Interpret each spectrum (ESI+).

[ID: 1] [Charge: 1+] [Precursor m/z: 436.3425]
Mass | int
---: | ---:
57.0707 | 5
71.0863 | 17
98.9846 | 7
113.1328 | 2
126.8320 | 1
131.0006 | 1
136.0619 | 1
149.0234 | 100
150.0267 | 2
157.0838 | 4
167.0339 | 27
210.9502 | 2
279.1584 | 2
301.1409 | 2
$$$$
Ion C26H46NO4+, likely [M+NH4]+ of C26H42O4; structure open. Estimated probability 0.93. Observed at 19.6 min.
Candidates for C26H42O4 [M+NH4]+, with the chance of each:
  Dinonyl phthalate, CCCCCCCCCOC(=O)c1ccccc1C(=O)OCCCCCCCCC, p=11%
  Octyl decyl phthalate, CCCCCCCCCCOC(=O)c1ccccc1C(=O)OCCCCCCCC, p=5%
  1-O-heptyl 2-O-undecyl benzene-1,2-dicarboxylate, CCCCCCCCCCCOC(=O)c1ccccc1C(=O)OCCCCCCC, p=4%
  bis(2-ethylheptyl) benzene-1,2-dicarboxylate, CCCCCC(CC)COC(=O)c1ccccc1C(=O)OCC(CC)CCCCC, p=3%
  something else, p=77%
Fragment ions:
  57.0707 = C4H9+
  71.0863 = C5H11+
  149.0234 = C8H5O3+
  167.0339 = C8H7O4+

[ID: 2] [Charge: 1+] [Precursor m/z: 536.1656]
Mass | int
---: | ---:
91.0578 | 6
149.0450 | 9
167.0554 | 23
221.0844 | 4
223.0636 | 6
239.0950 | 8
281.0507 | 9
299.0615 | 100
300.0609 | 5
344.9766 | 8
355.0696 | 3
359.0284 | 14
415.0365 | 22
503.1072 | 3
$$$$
Reads as siloxane background ion. Estimated probability 0.95. Observed at 19.2 min.

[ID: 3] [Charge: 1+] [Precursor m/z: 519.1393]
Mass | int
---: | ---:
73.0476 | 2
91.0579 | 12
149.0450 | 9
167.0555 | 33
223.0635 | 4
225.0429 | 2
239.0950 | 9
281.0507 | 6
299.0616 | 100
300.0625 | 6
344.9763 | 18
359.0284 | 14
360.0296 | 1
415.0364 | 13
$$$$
Reads as siloxane background ion. Estimated probability 0.95. Observed at 19.6 min.

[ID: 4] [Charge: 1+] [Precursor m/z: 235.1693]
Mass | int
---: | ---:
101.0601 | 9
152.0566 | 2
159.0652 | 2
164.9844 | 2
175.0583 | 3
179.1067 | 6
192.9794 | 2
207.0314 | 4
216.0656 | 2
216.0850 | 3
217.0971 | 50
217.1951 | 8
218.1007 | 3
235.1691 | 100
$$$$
Ion C15H23O2+, likely [M+H]+ of C15H22O2; structure open. Observed at 19.6 min.

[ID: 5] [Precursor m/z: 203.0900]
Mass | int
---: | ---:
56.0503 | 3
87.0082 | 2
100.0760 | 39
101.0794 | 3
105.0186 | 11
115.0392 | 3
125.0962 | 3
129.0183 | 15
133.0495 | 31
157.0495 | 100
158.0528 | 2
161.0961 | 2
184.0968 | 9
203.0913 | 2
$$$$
Precursor loses C2H6O to 157.0495. Fragments with one fitting formula: 105.0186 C3H5O4+, 100.0760 C5H10NO+. No formula scored well. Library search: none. Observed at 19.4 min.

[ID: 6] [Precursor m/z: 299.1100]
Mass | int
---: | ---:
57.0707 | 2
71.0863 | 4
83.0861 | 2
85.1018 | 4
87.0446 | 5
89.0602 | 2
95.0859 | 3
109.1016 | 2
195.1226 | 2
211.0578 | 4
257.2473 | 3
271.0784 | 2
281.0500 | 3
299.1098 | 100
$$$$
Likely Triethyl citrate, CCOC(=O)CC(O)(CC(=O)OCC)C(=O)OCC or a close isomer (C12H20O7, [M+Na]+). Estimated probability 0.76. Observed at 20.1 min.
Candidates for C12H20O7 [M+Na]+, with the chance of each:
  Triethyl citrate, CCOC(=O)CC(O)(CC(=O)OCC)C(=O)OCC, p=28%
  something else, p=72%
Fragment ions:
  57.0707 = C4H9+
  71.0863 = C5H11+
  83.0861 = C6H11+
  85.1018 = C6H13+
  87.0446 = C4H7O2+
  89.0602 = C4H9O2+
  95.0859 = C7H11+
  109.1016 = C8H13+
  195.1226 = C8H19O5+
  211.0578 = C8H12NaO5+ loss of C4H8O2
  271.0784 = C10H16NaO7+ loss of C2H4
  299.1098 = precursor

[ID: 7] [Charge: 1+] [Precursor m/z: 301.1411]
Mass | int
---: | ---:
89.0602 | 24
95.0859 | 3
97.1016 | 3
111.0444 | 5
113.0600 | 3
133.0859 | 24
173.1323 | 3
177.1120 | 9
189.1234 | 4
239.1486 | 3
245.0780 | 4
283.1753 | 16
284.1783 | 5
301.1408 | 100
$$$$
Ion C16H22NaO4+, likely [M+Na]+ of C16H22O4; structure open. This scan alone may not settle the call. Estimated probability 0.72. Observed at 19.5 min.
Fragment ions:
  95.0859 = C7H11+
  97.1016 = C7H13+
  111.0444 = C6H7O2+
  113.0600 = C6H9O2+
  173.1323 = C13H17+
  245.0780 = C12H14NaO4+ loss of C4H8
  301.1408 = precursor

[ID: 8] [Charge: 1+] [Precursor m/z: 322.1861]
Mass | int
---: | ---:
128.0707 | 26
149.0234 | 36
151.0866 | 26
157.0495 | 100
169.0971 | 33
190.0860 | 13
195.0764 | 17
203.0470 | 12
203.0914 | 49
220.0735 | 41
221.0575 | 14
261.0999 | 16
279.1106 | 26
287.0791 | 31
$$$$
Composition C14H28NO7+; not identified further. This scan alone may not settle the call. Some main peaks are unassigned, so the spectrum may be mixed. Observed at 19.5 min.

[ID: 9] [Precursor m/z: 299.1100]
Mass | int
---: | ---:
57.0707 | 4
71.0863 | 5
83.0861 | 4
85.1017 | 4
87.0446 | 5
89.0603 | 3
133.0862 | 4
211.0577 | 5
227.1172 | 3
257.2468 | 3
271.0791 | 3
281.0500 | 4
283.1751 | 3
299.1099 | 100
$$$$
Likely Triethyl citrate, CCOC(=O)CC(O)(CC(=O)OCC)C(=O)OCC or a close isomer (C12H20O7, [M+Na]+). Estimated probability 0.77. Observed at 19.4 min.
Candidates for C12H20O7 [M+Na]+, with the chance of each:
  Triethyl citrate, CCOC(=O)CC(O)(CC(=O)OCC)C(=O)OCC, p=28%
  something else, p=72%
Fragment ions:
  57.0707 = C4H9+
  71.0863 = C5H11+
  83.0861 = C6H11+
  85.1017 = C6H13+
  87.0446 = C4H7O2+
  89.0603 = C4H9O2+
  133.0862 = C6H13O3+
  211.0577 = C8H12NaO5+ loss of C4H8O2
  271.0791 = C10H16NaO7+ loss of C2H4
  299.1099 = precursor

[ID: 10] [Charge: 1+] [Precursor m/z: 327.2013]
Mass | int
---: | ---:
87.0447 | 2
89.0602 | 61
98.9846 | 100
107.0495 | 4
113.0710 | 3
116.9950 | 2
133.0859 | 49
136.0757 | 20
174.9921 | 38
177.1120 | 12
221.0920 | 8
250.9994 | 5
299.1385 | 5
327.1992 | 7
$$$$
Composition C14H31O8+; not identified further. Observed at 20.2 min.

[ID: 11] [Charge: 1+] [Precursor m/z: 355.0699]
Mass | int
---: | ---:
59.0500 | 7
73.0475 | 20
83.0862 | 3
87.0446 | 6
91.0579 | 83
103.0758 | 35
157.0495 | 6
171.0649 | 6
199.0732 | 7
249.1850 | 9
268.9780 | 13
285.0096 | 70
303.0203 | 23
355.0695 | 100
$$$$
Fragments with one fitting formula: 103.0758 C5H11O2+, 87.0446 C4H7O2+, 59.0500 C3H7O+. No formula scored well. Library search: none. Observed at 19.8 min.

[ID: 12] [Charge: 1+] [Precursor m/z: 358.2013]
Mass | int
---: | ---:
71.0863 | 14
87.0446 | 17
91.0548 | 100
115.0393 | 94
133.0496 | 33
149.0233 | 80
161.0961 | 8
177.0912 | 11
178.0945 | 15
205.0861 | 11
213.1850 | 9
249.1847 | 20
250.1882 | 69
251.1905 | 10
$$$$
Ion C21H28NO4+, likely [M+NH4]+ of C21H24O4; structure open. Estimated probability 0.86. Observed at 19.6 min.
Fragment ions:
  71.0863 = C5H11+
  87.0446 = C4H7O2+
  91.0548 = C7H7+
  115.0393 = C5H7O3+
  133.0496 = C5H9O4+
  149.0233 = C8H5O3+
  161.0961 = C11H13O+
  177.0912 = C11H13O2+
  205.0861 = C12H13O3+
  249.1847 = C16H25O2+

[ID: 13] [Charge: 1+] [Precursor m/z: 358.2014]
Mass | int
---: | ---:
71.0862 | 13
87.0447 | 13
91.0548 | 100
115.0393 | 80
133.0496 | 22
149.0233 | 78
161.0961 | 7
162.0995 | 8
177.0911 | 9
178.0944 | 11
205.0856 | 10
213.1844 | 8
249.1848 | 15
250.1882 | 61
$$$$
Ion C21H28NO4+, likely [M+NH4]+ of C21H24O4; structure open. Estimated probability 0.86. Observed at 19.1 min.
Fragment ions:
  71.0862 = C5H11+
  87.0447 = C4H7O2+
  91.0548 = C7H7+
  115.0393 = C5H7O3+
  133.0496 = C5H9O4+
  149.0233 = C8H5O3+
  161.0961 = C11H13O+
  177.0911 = C11H13O2+
  205.0856 = C12H13O3+
  249.1848 = C16H25O2+

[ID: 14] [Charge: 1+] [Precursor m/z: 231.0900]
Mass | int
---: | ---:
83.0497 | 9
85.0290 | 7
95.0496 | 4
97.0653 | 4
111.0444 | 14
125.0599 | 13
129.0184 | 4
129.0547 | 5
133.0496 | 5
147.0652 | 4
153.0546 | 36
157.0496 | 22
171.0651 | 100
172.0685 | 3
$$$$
Fragments with one fitting formula: 111.0444 C6H7O2+, 85.0290 C4H5O2+, 83.0497 C5H7O+. No formula scored well. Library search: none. Observed at 19.9 min.

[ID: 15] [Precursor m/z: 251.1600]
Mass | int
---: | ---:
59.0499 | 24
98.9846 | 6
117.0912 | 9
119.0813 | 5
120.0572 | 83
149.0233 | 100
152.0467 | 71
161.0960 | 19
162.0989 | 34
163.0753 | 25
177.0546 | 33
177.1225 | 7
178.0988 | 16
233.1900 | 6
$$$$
Ion formula probably C10H23N2O5+. The call may need more than this one scan. Some main peaks are unassigned, so the spectrum may be mixed. Observed at 20.0 min.

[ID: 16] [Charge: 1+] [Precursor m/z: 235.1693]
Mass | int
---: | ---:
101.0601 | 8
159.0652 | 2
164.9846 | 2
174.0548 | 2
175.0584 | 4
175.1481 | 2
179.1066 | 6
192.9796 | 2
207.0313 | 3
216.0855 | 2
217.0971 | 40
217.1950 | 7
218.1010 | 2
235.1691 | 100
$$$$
Ion C15H23O2+, likely [M+H]+ of C15H22O2; structure open. Observed at 19.9 min.

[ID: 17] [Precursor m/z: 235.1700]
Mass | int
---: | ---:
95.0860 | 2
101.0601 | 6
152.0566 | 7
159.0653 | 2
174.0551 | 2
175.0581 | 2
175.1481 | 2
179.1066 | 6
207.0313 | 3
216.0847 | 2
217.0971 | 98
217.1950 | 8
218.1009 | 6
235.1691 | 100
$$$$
Ion C15H23O2+, likely [M+H]+ of C15H22O2; structure open. Observed at 19.3 min.

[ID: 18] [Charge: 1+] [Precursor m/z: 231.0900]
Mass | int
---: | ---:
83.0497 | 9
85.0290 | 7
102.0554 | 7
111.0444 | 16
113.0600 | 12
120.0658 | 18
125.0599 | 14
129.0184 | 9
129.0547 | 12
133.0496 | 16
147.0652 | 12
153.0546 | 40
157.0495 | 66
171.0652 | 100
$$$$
Fragments with one fitting formula: 113.0600 C6H9O2+, 111.0444 C6H7O2+, 102.0554 C4H8NO2+, 85.0290 C4H5O2+, 83.0497 C5H7O+. No formula scored well. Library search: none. Observed at 19.3 min.

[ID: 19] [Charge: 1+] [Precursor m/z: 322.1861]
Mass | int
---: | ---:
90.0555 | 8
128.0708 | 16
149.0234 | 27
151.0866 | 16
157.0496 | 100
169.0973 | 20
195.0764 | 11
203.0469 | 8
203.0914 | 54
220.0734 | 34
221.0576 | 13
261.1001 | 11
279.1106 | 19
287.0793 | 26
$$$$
Ion C14H28NO7+, likely [M+NH4]+ of C14H24O7; structure open. This scan alone may not settle the call. Estimated probability 0.84. Observed at 19.8 min.
Candidates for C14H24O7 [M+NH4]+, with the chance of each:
  CCCCOC(=O)CC(O)(CC(=O)OCC)C(=O)OCC, p=14%
  triethyl 2-ethoxypropane-1,2,3-tricarboxylate, CCOC(=O)CC(CC(=O)OCC)(OCC)C(=O)OCC, p=6%
  diethyl 2-(diethoxymethyl)-3-formylbutanedioate, CCOC(=O)C(C=O)C(C(=O)OCC)C(OCC)OCC, p=4%
  something else, p=76%
Fragment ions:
  149.0234 = C8H5O3+
  157.0496 = C7H9O4+
  203.0914 = C9H15O5+

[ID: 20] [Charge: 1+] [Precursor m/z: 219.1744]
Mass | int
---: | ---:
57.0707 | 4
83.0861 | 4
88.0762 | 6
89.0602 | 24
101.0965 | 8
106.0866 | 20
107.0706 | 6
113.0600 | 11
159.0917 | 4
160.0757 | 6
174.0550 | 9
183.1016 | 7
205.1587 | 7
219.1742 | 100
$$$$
Ion formula probably C15H23O+. Observed at 19.4 min.

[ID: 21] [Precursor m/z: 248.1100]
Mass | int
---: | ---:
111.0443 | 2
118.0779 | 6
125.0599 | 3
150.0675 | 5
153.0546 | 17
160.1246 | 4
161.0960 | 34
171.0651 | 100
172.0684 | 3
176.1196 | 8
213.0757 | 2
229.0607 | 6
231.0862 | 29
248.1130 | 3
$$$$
Ion formula probably C10H18NO6+. Estimated probability 0.86. Observed at 19.2 min.
Fragment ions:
  153.0546 = C8H9O3+ loss of C2H9NO3
  171.0651 = C8H11O4+ loss of C2H7NO2
  231.0862 = C10H15O6+ loss of NH3
  248.1130 = precursor

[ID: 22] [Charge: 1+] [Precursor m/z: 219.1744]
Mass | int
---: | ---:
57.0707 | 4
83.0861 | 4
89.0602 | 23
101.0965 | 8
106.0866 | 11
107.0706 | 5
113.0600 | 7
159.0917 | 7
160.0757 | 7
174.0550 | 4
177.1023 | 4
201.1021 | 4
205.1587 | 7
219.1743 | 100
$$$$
Ion formula probably C15H23O+. Observed at 19.6 min.

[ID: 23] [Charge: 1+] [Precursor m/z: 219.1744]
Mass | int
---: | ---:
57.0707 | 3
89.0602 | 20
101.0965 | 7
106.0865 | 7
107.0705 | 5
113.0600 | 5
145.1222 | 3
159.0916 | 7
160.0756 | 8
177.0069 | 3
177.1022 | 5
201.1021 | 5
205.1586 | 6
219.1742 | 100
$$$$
Ion formula probably C15H23O+. Observed at 19.9 min.

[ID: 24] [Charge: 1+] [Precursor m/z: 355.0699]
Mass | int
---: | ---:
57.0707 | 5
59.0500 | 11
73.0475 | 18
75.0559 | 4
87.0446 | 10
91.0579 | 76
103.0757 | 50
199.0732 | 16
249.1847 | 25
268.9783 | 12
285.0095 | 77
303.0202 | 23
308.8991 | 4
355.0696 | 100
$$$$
Fragments with one fitting formula: 103.0757 C5H11O2+, 87.0446 C4H7O2+, 75.0559 C2H7N2O+, 59.0500 C3H7O+, 57.0707 C4H9+. No formula scored well. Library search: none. Observed at 19.5 min.

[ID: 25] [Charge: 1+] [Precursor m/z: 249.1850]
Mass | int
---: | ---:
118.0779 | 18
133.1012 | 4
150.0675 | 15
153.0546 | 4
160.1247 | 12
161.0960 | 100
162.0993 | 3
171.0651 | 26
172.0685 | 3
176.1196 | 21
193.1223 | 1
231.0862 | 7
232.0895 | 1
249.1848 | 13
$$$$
Ion C16H25O2+, likely [M+H]+ of C16H24O2; structure open. Estimated probability 0.75. Observed at 19.1 min.
Fragment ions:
  118.0779 = C9H10+•
  150.0675 = C9H10O2+•
  160.1247 = C12H16+•
  161.0960 = C11H13O+ loss of C5H12O
  176.1196 = C12H16O+•
  249.1848 = precursor

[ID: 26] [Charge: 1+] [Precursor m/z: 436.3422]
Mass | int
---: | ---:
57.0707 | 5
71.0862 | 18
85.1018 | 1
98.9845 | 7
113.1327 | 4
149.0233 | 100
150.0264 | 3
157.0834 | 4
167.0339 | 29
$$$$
Ion C26H46NO4+, likely [M+NH4]+ of C26H42O4; structure open. Likely class: Benzene and substituted derivatives. Estimated probability 0.93. Observed at 20.1 min.
Candidates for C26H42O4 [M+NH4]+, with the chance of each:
  Dinonyl phthalate, CCCCCCCCCOC(=O)c1ccccc1C(=O)OCCCCCCCCC, p=11%
  Octyl decyl phthalate, CCCCCCCCCCOC(=O)c1ccccc1C(=O)OCCCCCCCC, p=5%
  1-O-heptyl 2-O-undecyl benzene-1,2-dicarboxylate, CCCCCCCCCCCOC(=O)c1ccccc1C(=O)OCCCCCCC, p=4%
  bis(2-ethylheptyl) benzene-1,2-dicarboxylate, CCCCCC(CC)COC(=O)c1ccccc1C(=O)OCC(CC)CCCCC, p=3%
  something else, p=77%
Fragment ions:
  57.0707 = C4H9+
  71.0862 = C5H11+
  149.0233 = C8H5O3+
  167.0339 = C8H7O4+

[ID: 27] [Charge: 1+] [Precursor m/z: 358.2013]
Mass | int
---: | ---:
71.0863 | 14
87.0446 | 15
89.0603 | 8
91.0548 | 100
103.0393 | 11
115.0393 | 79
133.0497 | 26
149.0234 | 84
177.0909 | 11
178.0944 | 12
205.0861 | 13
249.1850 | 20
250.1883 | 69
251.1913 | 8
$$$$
Ion C21H28NO4+, likely [M+NH4]+ of C21H24O4; structure open. Estimated probability 0.86. Observed at 20.2 min.
Fragment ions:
  71.0863 = C5H11+
  87.0446 = C4H7O2+
  91.0548 = C7H7+
  103.0393 = C4H7O3+
  115.0393 = C5H7O3+
  133.0497 = C5H9O4+
  149.0234 = C8H5O3+
  177.0909 = C11H13O2+
  205.0861 = C12H13O3+
  249.1850 = C16H25O2+

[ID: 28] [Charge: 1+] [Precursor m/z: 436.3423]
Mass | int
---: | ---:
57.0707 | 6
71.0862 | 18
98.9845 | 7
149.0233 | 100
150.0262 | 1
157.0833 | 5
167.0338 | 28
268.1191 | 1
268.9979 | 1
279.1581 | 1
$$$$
Ion C26H46NO4+, likely [M+NH4]+ of C26H42O4; structure open. Likely class: Benzene and substituted derivatives. Estimated probability 0.93. Observed at 19.3 min.
Candidates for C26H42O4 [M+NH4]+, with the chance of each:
  Dinonyl phthalate, CCCCCCCCCOC(=O)c1ccccc1C(=O)OCCCCCCCCC, p=11%
  Octyl decyl phthalate, CCCCCCCCCCOC(=O)c1ccccc1C(=O)OCCCCCCCC, p=5%
  1-O-heptyl 2-O-undecyl benzene-1,2-dicarboxylate, CCCCCCCCCCCOC(=O)c1ccccc1C(=O)OCCCCCCC, p=4%
  bis(2-ethylheptyl) benzene-1,2-dicarboxylate, CCCCCC(CC)COC(=O)c1ccccc1C(=O)OCC(CC)CCCCC, p=3%
  something else, p=77%
Fragment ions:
  57.0707 = C4H9+
  71.0862 = C5H11+
  149.0233 = C8H5O3+
  167.0338 = C8H7O4+

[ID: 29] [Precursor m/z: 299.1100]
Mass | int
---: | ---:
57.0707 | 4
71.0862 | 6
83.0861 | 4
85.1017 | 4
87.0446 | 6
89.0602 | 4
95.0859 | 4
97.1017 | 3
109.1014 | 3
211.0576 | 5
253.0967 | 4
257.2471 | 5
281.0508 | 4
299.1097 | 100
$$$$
Likely Triethyl citrate, CCOC(=O)CC(O)(CC(=O)OCC)C(=O)OCC or a close isomer (C12H20O7, [M+Na]+). Estimated probability 0.76. Observed at 19.8 min.
Candidates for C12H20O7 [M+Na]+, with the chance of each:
  Triethyl citrate, CCOC(=O)CC(O)(CC(=O)OCC)C(=O)OCC, p=28%
  something else, p=72%
Fragment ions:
  57.0707 = C4H9+
  71.0862 = C5H11+
  83.0861 = C6H11+
  85.1017 = C6H13+
  87.0446 = C4H7O2+
  89.0602 = C4H9O2+
  95.0859 = C7H11+
  97.1017 = C7H13+
  109.1014 = C8H13+
  211.0576 = C8H12NaO5+ loss of C4H8O2
  299.1097 = precursor

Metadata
Species: Aspergillus nidulans
Acquired on: Q Exactive
Preparation in this study: Organic solvent extracts of fungal cultures analysed by LC-MS/MS on a Q Exactive.
Extract: organic solvent extract
Genotype: wild type
Strain: FGSC A4
Title: Effect of HDAC inhibition on metabolome of Aspergillus nidulans and discovery of many aspercryptins
Repository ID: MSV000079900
